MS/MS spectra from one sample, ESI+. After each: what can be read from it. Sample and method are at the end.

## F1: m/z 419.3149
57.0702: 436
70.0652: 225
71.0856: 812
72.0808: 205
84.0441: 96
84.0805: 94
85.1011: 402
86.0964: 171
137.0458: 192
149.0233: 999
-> Low-mass fragments fit 137.0458 C5H5N4O+, 86.0964 C5H12N+, 85.1011 C6H13+, 84.0441 C4H6NO+, 72.0808 C4H10N+, 71.0856 C5H11+, 70.0652 C4H8N+, 57.0702 C4H9+. Retention 144 s.

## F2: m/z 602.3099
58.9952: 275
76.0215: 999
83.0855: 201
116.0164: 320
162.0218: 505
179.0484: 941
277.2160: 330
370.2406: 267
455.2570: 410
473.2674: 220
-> Losses from the precursor: C5H7NO3 to 473.2674. Main product ions: 455.2570 C23H39N2O5S+, 277.2160 C18H29O2+, 162.0218 C5H8NO3S+, 116.0164 C4H6NOS+, 76.0215 C2H6NS+, 58.9952 C2H3S+. C28H48N3O9S+; most likely C28H47N3O9S as [M+H]+. No structure assigned. Likely class: Carboxylic acids and derivatives. (p = 0.81). Retention 155 s.

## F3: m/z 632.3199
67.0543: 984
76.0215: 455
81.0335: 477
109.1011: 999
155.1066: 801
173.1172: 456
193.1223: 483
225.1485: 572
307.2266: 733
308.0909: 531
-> Peaks explained: 109.1011 C8H13+, 67.0543 C5H7+. Ion formula probably C29H50N3O10S+. (p = 0.72). Retention 158 s.

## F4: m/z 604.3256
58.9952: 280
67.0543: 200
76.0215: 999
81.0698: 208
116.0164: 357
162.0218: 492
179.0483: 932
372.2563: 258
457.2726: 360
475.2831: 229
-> Losses from the precursor: C5H7NO3 to 475.2831. C28H50N3O9S+; most likely C28H49N3O9S as [M+H]+. No structure assigned. Likely class: Carboxylic acids and derivatives. (p = 0.80). Retention 158 s.

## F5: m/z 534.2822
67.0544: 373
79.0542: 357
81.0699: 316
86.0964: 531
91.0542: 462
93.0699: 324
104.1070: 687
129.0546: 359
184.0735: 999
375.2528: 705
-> Low-mass fragments fit 129.0546 C6H9O3+, 104.1070 C5H14NO+, 93.0699 C7H9+, 91.0542 C7H7+, 86.0964 C5H12N+, 81.0699 C6H9+, 79.0542 C6H7+, 67.0544 C5H7+. Tentative formulas, best first: C25H45NO9P+ (score 0.87, explains 96%); C30H41NNaO6+ (score 0.10, explains 96%). Top candidate: [M+H]+ of C25H44NO9P. Retention 159 s.

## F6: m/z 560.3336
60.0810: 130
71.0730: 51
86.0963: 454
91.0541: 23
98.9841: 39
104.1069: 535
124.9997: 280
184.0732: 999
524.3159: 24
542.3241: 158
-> Losses from the precursor: H2O to 542.3241. C28H51NO8P+; most likely C28H50NO8P as [M+H]+. No structure assigned. Likely class: Glycerophospholipids. (p = 0.99). Retention 162 s.

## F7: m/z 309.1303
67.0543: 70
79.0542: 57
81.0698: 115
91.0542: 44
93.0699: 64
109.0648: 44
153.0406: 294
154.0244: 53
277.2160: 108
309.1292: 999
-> Ion formula probably C14H22NaO6+. This ion alone may not settle the call. (p = 0.82). Retention 143 s.

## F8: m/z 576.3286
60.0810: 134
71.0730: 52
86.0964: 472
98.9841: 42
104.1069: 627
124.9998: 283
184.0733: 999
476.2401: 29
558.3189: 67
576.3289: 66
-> Assigned ions: 184.0733 C5H15NO4P+, 104.1069 C5H14NO+, 86.0964 C5H12N+. C28H51NO9P+; most likely C28H50NO9P as [M+H]+. No structure assigned. Likely class: Glycerophospholipids. (p = 0.98). Retention 158 s.

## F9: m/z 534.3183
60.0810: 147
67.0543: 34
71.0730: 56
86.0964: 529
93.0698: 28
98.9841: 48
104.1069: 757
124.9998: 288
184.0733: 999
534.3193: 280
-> Fragment formulas: 184.0733 C5H15NO4P+, 104.1069 C5H14NO+. Probably PC 18:2, C26H48NO8P, as [M+H]+. (p = 0.71). Retention 164 s.

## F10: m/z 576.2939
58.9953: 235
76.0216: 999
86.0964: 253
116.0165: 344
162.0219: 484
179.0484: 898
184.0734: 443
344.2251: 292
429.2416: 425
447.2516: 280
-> Losses from the precursor: C5H7NO3 to 447.2516. Tentative formulas, best first: C26H46N3O9S+ (score 0.71, explains 100%). Top candidate: [M+H]+ of C26H45N3O9S. Under C26H46N3O9S+: assigned ions: 429.2416 C21H37N2O5S+, 162.0219 C5H8NO3S+, 76.0216 C2H6NS+. Retention 153 s.

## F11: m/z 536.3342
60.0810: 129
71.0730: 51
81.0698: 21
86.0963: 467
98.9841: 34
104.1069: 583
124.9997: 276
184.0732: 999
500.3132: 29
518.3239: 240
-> Losses from the precursor: H2O to 518.3239. A weak lead: LPC 18:2;O, C26H50NO8P, [M+H]+. (p = 0.95). Retention 161 s.

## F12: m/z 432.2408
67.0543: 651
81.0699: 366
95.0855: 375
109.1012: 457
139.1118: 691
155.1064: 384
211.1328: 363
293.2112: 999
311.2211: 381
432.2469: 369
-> Low-mass fragments fit 155.1064 C9H15O2+, 139.1118 C9H15O+, 109.1012 C8H13+, 95.0855 C7H11+, 81.0699 C6H9+, 67.0543 C5H7+. Tentative formulas, best first: C21H38NO6S+ (score 0.90, explains 96%). Top candidate: [M+H]+ of C21H37NO6S. Retention 155 s.

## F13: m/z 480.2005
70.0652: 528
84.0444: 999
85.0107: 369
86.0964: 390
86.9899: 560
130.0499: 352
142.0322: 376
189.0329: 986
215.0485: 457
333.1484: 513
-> C19H34N3O9S+; most likely C19H33N3O9S as [M+H]+. No structure assigned. Likely class: Carboxylic acids and derivatives. (p = 0.85). Retention 141 s.

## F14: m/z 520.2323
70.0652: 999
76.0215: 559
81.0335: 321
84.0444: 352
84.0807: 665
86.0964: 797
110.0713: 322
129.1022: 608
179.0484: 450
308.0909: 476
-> Peaks explained: 86.0964 C5H12N+, 84.0807 C5H10N+, 70.0652 C4H8N+. Ion formula probably C22H38N3O9S+. (p = 0.58). Retention 140 s.
Chance of each structure for C22H37N3O9S [M+H]+: CCCCCC(O)C(O)C=CC(CC=O)SCC(NC(=O)CCC(N)C(=O)O)C(=O)NCC(=O)O (in silico), p=8%; CCCCCC(O)C=CC(O)C(CC=O)SCC(NC(=O)CCC(N)C(=O)O)C(=O)NCC(=O)O (in silico), p=3%; something else, p=89%

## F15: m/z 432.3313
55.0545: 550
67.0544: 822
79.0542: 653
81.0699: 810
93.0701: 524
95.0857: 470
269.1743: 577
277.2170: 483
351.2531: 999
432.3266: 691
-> Ion formula probably C23H46NO6+. This ion alone may not settle the call. (p = 0.88). Retention 165 s.

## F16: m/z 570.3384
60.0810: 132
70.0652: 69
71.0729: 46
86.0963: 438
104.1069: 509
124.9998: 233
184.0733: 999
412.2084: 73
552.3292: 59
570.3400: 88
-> Assigned ions: 184.0733 C5H15NO4P+, 104.1069 C5H14NO+, 86.0963 C5H12N+. A weak lead: LPC 18:1;O3, C26H52NO10P, [M+H]+. (p = 0.93). Retention 149 s.

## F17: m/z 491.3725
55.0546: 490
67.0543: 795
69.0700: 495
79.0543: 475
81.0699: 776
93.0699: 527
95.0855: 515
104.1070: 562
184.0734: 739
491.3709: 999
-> Low-mass fragments fit 104.1070 C5H14NO+, 95.0855 C7H11+, 93.0699 C7H9+, 81.0699 C6H9+, 79.0543 C6H7+, 69.0700 C5H9+, 67.0543 C5H7+, 55.0546 C4H7+. Retention 166 s.

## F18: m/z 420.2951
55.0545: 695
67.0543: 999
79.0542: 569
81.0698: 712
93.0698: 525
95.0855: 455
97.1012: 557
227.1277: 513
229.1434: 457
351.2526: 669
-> Ion formula probably C21H42NO7+. (p = 0.68). Retention 167 s.

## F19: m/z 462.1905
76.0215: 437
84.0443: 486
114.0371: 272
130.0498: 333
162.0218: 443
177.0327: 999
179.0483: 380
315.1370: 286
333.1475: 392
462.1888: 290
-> Losses from the precursor: C5H7NO3 to 333.1475. Ion formula probably C19H32N3O8S+. Likely class: Carboxylic acids and derivatives. (p = 0.84). Retention 142 s.

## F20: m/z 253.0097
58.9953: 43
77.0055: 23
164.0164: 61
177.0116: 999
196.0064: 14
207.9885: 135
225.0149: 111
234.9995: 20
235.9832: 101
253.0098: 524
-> Losses from the precursor: NH3 to 235.9832, CO to 225.0149, CH3NO to 207.9885. Assigned ions: 235.9832 C10H6NO2S2+, 225.0149 C9H9N2OS2+, 207.9885 C9H6NOS2+, 177.0116 C8H5N2OS+, 164.0164 C8H6NOS+, 58.9953 C2H3S+. Tentatively Oc1ccc2nc(C3=NC(O)CS3)sc2c1 (C10H8N2O2S2, [M+H]+). Likely class: Benzothiazoles. (p = 0.63). Retention 142 s.
Chance of each structure for C10H8N2O2S2 [M+H]+: Oc1ccc2nc(C3=NC(O)CS3)sc2c1, p=63%; Oc1cccc2sc(C3=NC(O)CS3)nc12 (in silico), p=3%; something else, p=34%

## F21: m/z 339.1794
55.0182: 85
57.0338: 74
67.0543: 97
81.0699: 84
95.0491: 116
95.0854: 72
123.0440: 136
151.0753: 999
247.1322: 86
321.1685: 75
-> Composition C18H27O6+; not identified further. This scan alone may not settle the call. (p = 0.92). Retention 151 s.

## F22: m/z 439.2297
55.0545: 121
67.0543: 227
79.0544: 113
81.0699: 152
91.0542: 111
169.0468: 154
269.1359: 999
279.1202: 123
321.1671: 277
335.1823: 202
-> Main product ions: 335.1823 C17H28NaO5+, 321.1671 C16H26NaO5+, 269.1359 C12H22NaO5+, 67.0543 C5H7+. Ion formula probably C21H36NaO8+. (p = 0.53). Retention 168 s.

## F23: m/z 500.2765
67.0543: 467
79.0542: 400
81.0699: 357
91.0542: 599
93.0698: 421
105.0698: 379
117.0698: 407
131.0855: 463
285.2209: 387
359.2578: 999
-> Losses from the precursor: C2H8NO4P to 359.2578. Probably LPE 20:5, C25H42NO7P, as [M+H]+. (p = 0.83). Retention 161 s.

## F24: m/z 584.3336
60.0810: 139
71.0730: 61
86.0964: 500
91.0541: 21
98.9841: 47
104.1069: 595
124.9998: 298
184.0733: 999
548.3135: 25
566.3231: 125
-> Losses from the precursor: H2O to 566.3231. A weak lead: LPC 22:6;O, C30H50NO8P, [M+H]+. (p = 0.59). Retention 162 s.

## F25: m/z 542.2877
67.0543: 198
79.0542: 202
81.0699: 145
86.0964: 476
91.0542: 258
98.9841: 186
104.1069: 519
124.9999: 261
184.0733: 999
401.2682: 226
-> Losses from the precursor: C2H8NO4P to 401.2682. Ion formula probably C27H45NO8P+. This ion alone may not settle the call. (p = 0.72). Retention 168 s.

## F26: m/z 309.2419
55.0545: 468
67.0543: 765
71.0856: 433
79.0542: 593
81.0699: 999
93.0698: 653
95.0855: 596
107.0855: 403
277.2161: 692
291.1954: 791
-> Losses from the precursor: CH4O to 277.2161. A weak lead: FA 18:3;O methyl ester, C19H32O3, [M+H]+. (p = 0.62). Retention 166 s.

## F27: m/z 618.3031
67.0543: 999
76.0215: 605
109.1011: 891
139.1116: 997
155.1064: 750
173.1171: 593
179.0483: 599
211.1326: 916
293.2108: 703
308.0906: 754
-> Low-mass fragments fit 173.1171 C9H17O3+, 155.1064 C9H15O2+, 139.1116 C9H15O+, 109.1011 C8H13+, 67.0543 C5H7+. Retention 152 s.

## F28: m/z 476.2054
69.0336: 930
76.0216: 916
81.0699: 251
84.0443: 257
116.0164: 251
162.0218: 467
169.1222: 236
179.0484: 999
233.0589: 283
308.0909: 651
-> Ion formula probably C20H34N3O8S+. Likely class: Carboxylic acids and derivatives. (p = 0.69). Retention 143 s.
Chance of each structure for C20H33N3O8S [M+H]+: CCCCCC1OC1C(CC=O)SCC(NC(=O)CCC(N)C(=O)O)C(=O)NCC(=O)O (in silico), p=7%; CCCCCC(O)C(C=CC=O)SCC(NC(=O)CCC(N)C(=O)O)C(=O)NCC(=O)O (in silico), p=4%; something else, p=89%

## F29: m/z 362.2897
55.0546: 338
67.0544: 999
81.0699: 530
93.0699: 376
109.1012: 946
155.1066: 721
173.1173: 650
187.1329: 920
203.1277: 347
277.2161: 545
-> Peaks explained: 109.1012 C8H13+, 67.0544 C5H7+. C19H40NO5+; most likely C19H36O5 as [M+NH4]+. No structure assigned. Likely class: Fatty Acyls. (p = 0.99). Retention 166 s.

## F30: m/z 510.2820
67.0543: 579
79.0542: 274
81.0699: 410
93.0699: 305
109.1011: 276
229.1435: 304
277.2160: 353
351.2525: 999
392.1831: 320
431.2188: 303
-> Ion formula probably C23H45NO9P+. This ion alone may not settle the call. (p = 0.60). Retention 155 s.

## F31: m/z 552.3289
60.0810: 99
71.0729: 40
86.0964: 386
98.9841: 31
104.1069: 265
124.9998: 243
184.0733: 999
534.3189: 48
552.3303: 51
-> A weak lead: LPC 18:2;O2, C26H50NO9P, [M+H]+. (p = 0.90). Retention 154 s.

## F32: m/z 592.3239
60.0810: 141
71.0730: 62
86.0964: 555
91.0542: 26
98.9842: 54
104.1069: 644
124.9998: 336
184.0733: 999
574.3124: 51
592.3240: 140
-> Tentatively 2-(prostaglandin H2)-glycero-3-phosphocholine, CCCCCC(O)C=CC1C2CC(OO2)C1CC=CCCCC(=O)OC(CO)COP(=O)([O-])OCC[N+](C)(C)C or a related isomer (C28H50NO10P, [M+H]+). Likely class: Fatty Acyls. (p = 0.52). Retention 155 s.
Chance of each structure for C28H50NO10P [M+H]+: 2-(prostaglandin H2)-glycero-3-phosphocholine, CCCCCC(O)C=CC1C2CC(OO2)C1CC=CCCCC(=O)OC(CO)COP(=O)([O-])OCC[N+](C)(C)C, p=17%; 2-(prostaglandin E2)-glycero-3-phosphocholine, CCCCCC(O)C=CC1C(O)CC(=O)C1CC=CCCCC(=O)OC(CO)COP(=O)([O-])OCC[N+](C)(C)C, p=12%; something else, p=71%

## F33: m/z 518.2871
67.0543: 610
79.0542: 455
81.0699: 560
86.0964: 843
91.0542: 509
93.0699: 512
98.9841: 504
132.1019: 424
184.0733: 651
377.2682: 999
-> Losses from the precursor: C2H8NO4P to 377.2682. Assigned ions: 377.2682 C23H37O4+, 184.0733 C5H15NO4P+, 86.0964 C5H12N+, 67.0543 C5H7+. Ion formula probably C25H45NO8P+. (p = 0.65). Retention 167 s.

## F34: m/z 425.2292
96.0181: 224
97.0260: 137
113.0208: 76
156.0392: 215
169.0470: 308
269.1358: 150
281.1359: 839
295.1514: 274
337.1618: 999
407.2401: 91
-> Ion formula probably C21H38KO6+. This ion alone may not settle the call. Retention 166 s.

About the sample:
Organism: Mus musculus
Acquired on: Q Exactive
Preparation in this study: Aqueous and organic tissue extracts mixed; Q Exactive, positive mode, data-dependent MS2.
Material: oesophagus tissue
Extract: aqueous and organic extracts mixed
Method: Q Exactive, positive mode, ddMS2
Title: Mice GIMap Oesophagus Positive
Repository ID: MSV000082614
